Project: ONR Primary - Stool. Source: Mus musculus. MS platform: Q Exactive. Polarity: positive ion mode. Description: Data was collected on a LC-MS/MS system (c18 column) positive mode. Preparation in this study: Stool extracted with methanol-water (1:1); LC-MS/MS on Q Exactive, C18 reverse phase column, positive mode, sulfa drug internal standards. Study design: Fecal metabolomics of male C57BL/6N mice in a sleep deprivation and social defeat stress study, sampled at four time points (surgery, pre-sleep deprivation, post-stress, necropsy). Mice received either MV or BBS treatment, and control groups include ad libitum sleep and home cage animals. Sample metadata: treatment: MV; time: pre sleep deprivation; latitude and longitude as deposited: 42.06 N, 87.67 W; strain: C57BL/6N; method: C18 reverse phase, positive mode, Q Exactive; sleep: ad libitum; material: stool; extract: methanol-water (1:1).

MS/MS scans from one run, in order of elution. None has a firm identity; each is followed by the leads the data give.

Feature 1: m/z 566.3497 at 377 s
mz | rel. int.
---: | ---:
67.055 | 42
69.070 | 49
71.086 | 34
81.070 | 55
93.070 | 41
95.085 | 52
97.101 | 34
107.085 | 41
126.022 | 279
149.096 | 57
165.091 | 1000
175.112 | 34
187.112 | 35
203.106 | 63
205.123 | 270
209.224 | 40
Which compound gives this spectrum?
Candidate ion formulas, none certain: C31H52NO6S+ 0.78. Assuming C31H52NO6S+: fragments: 205.123 C13H17O2+, 203.106 C13H15O2+, 165.091 C10H13O2+, 149.096 C10H13O+, 126.022 C2H8NO3S+, 107.085 C8H11+, 95.085 C7H11+, 93.070 C7H9+, 81.070 C6H9+, 69.070 C5H9+, 67.055 C5H7+.

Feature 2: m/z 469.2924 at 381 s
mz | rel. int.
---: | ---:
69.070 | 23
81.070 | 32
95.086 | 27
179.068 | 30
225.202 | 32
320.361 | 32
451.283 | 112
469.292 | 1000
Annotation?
Tentative composition C27H42NaO5+.
Fragment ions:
  69.070 C5H9+
  81.070 C6H9+
  95.086 C7H11+
  179.068 C8H12NaO3+
  451.283 C27H40NaO4+ (loss of H2O)
  469.292 C27H42NaO5+ precursor
Chance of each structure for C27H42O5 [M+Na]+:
  0.11 CC(CCC(=O)C(C)C1C(=O)CC2C3CCC4CC(O)CCC4(C)C3CCC21C)C(=O)O
  0.89 something else

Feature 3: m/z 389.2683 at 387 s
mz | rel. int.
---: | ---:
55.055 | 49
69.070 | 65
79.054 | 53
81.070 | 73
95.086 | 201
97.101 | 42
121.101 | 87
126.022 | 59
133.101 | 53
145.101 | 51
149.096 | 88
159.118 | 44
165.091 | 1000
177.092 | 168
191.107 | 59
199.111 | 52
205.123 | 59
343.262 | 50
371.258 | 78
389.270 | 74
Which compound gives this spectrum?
Ion C24H37O4+, likely [M+H]+ of C24H36O4; structure open.
Fragment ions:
  55.055 C4H7+
  69.070 C5H9+
  79.054 C6H7+
  81.070 C6H9+
  95.086 C7H11+
  97.101 C7H13+
  121.101 C9H13+
  133.101 C10H13+
  145.101 C11H13+
  149.096 C10H13O+
  165.091 C10H13O2+
  177.092 C11H13O2+
  191.107 C12H15O2+
  199.111 C14H15O+
  343.262 C23H35O2+ (loss of CH2O2)
  371.258 C24H35O3+ (loss of H2O)
  389.270 C24H37O4+ precursor
Chance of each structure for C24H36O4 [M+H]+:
  0.12 CC(=CCCC(C)CCCC1(C)CCc2c(C)c(O)c(C)c(C)c2O1)C(=O)O (in silico)
  0.88 something else

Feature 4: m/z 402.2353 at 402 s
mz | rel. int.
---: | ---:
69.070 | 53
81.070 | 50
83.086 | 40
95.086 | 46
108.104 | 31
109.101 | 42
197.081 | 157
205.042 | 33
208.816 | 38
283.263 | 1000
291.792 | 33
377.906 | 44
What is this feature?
By mass alone: 81.070 C6H9+, 69.070 C5H9+.

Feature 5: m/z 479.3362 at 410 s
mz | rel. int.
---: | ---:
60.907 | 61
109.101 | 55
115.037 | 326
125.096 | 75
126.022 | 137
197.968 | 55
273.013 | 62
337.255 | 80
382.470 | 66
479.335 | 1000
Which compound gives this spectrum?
By mass alone: 125.096 C8H13O+, 109.101 C8H13+.

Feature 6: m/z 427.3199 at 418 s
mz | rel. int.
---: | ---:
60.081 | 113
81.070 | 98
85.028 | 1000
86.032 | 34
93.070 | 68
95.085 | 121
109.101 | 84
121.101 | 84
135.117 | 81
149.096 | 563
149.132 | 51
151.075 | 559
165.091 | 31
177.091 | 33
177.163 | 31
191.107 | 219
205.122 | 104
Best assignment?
Ion C28H43O3+, likely [M+H]+ of C28H42O3; structure open. Likely class: Prenol lipids.
Fragment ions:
  81.070 C6H9+
  85.028 C4H5O2+
  93.070 C7H9+
  95.085 C7H11+
  109.101 C8H13+
  121.101 C9H13+
  135.117 C10H15+
  149.096 C10H13O+
  149.132 C11H17+
  151.075 C9H11O2+
  191.107 C12H15O2+
  205.122 C13H17O2+

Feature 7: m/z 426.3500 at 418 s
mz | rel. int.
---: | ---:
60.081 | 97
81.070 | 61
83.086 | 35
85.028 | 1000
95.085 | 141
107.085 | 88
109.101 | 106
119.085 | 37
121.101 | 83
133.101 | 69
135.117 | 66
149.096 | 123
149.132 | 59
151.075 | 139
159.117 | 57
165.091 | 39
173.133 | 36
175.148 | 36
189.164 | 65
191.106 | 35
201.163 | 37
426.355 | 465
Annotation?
By mass alone: 159.117 C12H15+, 149.132 C11H17+, 149.096 C10H13O+, 135.117 C10H15+, 133.101 C10H13+, 121.101 C9H13+, 109.101 C8H13+, 107.085 C8H11+, 95.085 C7H11+, 85.028 C4H5O2+, 81.070 C6H9+, 60.081 C3H10N+.

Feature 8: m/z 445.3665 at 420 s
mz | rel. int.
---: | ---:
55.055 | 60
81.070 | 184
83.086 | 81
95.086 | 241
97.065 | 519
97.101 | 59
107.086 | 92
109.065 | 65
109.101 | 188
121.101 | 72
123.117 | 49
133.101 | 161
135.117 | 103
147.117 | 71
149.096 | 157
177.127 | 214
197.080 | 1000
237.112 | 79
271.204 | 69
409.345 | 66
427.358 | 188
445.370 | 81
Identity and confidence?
Tentative composition C29H49O3+.
Fragment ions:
  55.055 C4H7+
  81.070 C6H9+
  83.086 C6H11+
  95.086 C7H11+
  97.065 C6H9O+
  97.101 C7H13+
  107.086 C8H11+
  109.065 C7H9O+
  109.101 C8H13+
  121.101 C9H13+
  123.117 C9H15+
  133.101 C10H13+
  135.117 C10H15+
  147.117 C11H15+
  149.096 C10H13O+
  177.127 C12H17O+
  271.204 C19H27O+
  409.345 C29H45O+ (loss of 2 H2O)
  427.358 C29H47O2+ (loss of H2O)
  445.370 C29H49O3+ precursor

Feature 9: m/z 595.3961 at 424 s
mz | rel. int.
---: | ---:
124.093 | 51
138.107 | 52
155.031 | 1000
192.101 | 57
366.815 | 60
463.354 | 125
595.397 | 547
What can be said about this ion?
Tentative composition C35H56NaO6+.
Fragment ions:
  155.031 C5H8NaO4+
  463.354 C30H48NaO2+
  595.397 C35H56NaO6+ precursor
Chance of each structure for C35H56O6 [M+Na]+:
  0.16 CC1(C)CCC2(C(=O)O)CCC3(C)C(CCC4C5(C)CCC(OC(=O)CCCC(=O)O)C(C)(C)C5CCC43C)C2C1
  0.05 CC(C)C1CCC2(C(=O)O)CCC3(C)C(CCC4C5(C)CCC(OC(=O)CCCC(=O)O)C(C)(C)C5CCC43C)C12
  0.79 something else

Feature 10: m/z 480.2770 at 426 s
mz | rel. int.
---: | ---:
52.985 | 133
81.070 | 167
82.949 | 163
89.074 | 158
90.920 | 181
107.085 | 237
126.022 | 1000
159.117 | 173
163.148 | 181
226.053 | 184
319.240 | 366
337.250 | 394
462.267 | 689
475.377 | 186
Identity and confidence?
[M+H-2H2O]+ of C26H45NO7S; a weak lead is taurohyocholic acid, CC(CCC(=O)NCCS(=O)(=O)O)C1CCC2C3C(O)C(O)C4CC(O)CCC4(C)C3CCC12C or something close to it. Likely class: Steroids and steroid derivatives.
Fragment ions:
  81.070 C6H9+
  107.085 C8H11+
  126.022 C2H8NO3S+
  159.117 C12H15+
  163.148 C12H19+
  226.053 C10H12NO3S+
  462.267 C26H40NO4S+ (loss of H2O)
Chance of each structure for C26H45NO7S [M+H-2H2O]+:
  0.11 taurohyocholic acid, CC(CCC(=O)NCCS(=O)(=O)O)C1CCC2C3C(O)C(O)C4CC(O)CCC4(C)C3CCC12C
  0.03 Taurocholic acid, CC(CCC(=O)NCCS(=O)(=O)O)C1CCC2C3C(O)CC4CC(O)CCC4(C)C3CC(O)C12C
  0.86 something else

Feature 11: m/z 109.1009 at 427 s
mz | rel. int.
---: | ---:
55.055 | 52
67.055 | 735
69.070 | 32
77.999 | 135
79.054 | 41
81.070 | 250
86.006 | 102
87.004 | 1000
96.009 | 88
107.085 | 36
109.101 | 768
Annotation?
The ion is C8H13+.

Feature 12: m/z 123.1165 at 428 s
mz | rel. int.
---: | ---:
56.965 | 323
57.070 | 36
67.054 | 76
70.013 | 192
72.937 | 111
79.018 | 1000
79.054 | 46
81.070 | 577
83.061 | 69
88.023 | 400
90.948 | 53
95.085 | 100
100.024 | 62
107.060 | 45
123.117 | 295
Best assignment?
The ion is C9H15+. Some main peaks are unassigned, so the spectrum may be mixed.

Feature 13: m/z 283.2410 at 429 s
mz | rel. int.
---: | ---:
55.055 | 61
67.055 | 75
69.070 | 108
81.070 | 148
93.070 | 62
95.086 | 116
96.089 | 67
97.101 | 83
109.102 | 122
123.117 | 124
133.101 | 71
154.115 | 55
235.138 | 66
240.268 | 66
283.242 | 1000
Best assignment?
Tentative composition C21H31+.
Fragment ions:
  55.055 C4H7+
  67.055 C5H7+
  69.070 C5H9+
  81.070 C6H9+
  93.070 C7H9+
  95.086 C7H11+
  97.101 C7H13+
  109.102 C8H13+
  123.117 C9H15+
  133.101 C10H13+
  283.242 C21H31+ precursor
Chance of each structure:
  0.17 Allylestrenol, C=CCC1(O)CCC2C3CCC4=CCCCC4C3CCC21C as [M+H-H2O]+
  0.06 pregnenediol, CC(O)C1CCC2C3CC=C4CC(O)CCC4(C)C3CCC12C as [M+H-2H2O]+
  0.77 something else

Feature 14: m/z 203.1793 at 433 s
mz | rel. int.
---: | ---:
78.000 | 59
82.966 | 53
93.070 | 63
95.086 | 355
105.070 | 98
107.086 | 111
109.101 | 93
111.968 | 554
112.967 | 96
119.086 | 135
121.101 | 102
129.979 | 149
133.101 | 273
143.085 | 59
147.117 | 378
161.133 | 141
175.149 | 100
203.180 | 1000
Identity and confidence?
The ion is C15H23+.
Fragment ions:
  93.070 C7H9+
  95.086 C7H11+
  105.070 C8H9+ (loss of C7H14)
  107.086 C8H11+ (loss of C7H12)
  109.101 C8H13+ (loss of C7H10)
  119.086 C9H11+ (loss of C6H12)
  121.101 C9H13+ (loss of C6H10)
  133.101 C10H13+ (loss of C5H10)
  147.117 C11H15+ (loss of C4H8)
  161.133 C12H17+ (loss of C3H6)
  175.149 C13H19+ (loss of C2H4)
  203.180 C15H23+ precursor

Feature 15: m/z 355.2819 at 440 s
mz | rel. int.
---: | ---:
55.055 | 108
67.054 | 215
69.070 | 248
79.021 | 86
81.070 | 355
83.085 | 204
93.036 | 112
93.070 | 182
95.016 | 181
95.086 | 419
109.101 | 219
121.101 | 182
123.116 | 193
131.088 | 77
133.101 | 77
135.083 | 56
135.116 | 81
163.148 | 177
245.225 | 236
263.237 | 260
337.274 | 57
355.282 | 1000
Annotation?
Ion C21H39O4+, likely [M+H]+ of C21H38O4; structure open.
Fragment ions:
  55.055 C4H7+
  67.054 C5H7+
  69.070 C5H9+
  81.070 C6H9+
  83.085 C6H11+
  93.070 C7H9+
  95.086 C7H11+
  109.101 C8H13+
  121.101 C9H13+
  123.116 C9H15+
  133.101 C10H13+
  135.116 C10H15+
  163.148 C12H19+
  245.225 C18H29+
  263.237 C18H31O+ (loss of C3H8O3)
  337.274 C21H37O3+ (loss of H2O)
  355.282 C21H39O4+ precursor

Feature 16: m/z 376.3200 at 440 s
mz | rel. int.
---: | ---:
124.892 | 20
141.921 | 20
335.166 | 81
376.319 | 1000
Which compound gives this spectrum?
Tentative composition C24H42NO2+.

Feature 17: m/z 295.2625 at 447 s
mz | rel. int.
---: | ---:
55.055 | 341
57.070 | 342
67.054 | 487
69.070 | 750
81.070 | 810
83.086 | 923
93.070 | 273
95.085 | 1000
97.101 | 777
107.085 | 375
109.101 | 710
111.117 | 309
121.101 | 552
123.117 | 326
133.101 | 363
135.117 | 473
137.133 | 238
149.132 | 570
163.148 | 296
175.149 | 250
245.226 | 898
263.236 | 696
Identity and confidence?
A weak lead: FA 18:1;O methyl ester, C19H36O3, [M+H-H2O]+.
Fragment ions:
  55.055 C4H7+
  57.070 C4H9+
  67.054 C5H7+
  69.070 C5H9+
  81.070 C6H9+
  83.086 C6H11+
  93.070 C7H9+
  95.085 C7H11+
  97.101 C7H13+
  107.085 C8H11+
  109.101 C8H13+
  111.117 C8H15+
  121.101 C9H13+
  123.117 C9H15+
  133.101 C10H13+
  135.117 C10H15+
  137.133 C10H17+
  149.132 C11H17+
  163.148 C12H19+
  245.226 C18H29+ (loss of CH6O2)
  263.236 C18H31O+ (loss of CH4O)

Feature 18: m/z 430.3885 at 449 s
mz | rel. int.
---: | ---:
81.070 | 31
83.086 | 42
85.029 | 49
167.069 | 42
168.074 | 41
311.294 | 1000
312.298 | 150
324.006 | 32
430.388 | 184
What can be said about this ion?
The ion is C25H52NO4+. This scan alone may not settle the call.
Fragment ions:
  83.086 C6H11+
  85.029 C4H5O2+
  311.294 C20H39O2+
  430.388 C25H52NO4+ precursor

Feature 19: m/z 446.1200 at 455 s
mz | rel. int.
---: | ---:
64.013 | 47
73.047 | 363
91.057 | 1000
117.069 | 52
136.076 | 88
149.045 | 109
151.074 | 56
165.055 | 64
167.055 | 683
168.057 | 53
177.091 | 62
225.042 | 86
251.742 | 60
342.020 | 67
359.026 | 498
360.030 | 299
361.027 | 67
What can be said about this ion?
Likely siloxane background ion.

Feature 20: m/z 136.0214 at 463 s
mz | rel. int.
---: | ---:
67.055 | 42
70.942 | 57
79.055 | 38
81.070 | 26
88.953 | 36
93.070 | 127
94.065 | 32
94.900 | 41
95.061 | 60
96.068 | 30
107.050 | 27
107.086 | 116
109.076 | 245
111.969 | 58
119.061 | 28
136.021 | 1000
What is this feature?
Tentative composition C7H6NS+.

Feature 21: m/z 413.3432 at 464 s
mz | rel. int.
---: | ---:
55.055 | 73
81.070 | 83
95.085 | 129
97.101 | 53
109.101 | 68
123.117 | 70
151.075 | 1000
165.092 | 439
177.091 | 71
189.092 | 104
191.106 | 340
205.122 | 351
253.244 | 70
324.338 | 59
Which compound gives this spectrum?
By mass alone: 165.092 C10H13O2+, 123.117 C9H15+, 109.101 C8H13+, 97.101 C7H13+, 95.085 C7H11+, 81.070 C6H9+, 55.055 C4H7+. Candidate ion formulas, none certain: C25H49O2S+ 0.22.

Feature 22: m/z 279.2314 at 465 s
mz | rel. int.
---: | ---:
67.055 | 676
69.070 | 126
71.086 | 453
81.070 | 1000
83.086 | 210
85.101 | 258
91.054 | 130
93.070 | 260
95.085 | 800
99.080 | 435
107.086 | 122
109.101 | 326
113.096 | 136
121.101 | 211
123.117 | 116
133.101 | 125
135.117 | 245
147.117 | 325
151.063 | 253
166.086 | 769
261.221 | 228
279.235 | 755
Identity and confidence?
Neutral losses: H2O to 261.221. By mass alone: 147.117 C11H15+, 135.117 C10H15+, 133.101 C10H13+, 123.117 C9H15+, 121.101 C9H13+, 113.096 C7H13O+, 109.101 C8H13+, 107.086 C8H11+, 99.080 C6H11O+, 95.085 C7H11+, 93.070 C7H9+, 91.054 C7H7+, 85.101 C6H13+, 83.086 C6H11+, 81.070 C6H9+, 71.086 C5H11+, 69.070 C5H9+, 67.055 C5H7+.
